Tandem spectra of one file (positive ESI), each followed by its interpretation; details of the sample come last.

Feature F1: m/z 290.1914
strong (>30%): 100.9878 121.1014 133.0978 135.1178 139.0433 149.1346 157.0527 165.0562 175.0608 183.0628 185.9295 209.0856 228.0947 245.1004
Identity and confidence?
Unassigned. RT = 377 s

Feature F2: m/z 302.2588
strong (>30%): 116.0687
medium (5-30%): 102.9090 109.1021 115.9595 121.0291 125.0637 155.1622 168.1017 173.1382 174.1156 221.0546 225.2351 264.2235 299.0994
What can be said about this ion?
No confident match or formula. RT = 349 s

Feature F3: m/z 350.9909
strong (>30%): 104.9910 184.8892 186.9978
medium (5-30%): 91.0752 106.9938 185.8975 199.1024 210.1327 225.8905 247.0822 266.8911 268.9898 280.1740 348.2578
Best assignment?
No confident match or formula. RT = 577 s

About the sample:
MS platform: impact
Extract: aerosol headspace collection
Material: sea spray aerosol
Method: injection 10 uL
Dataset: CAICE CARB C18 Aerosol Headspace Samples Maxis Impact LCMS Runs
Tags: CAICE
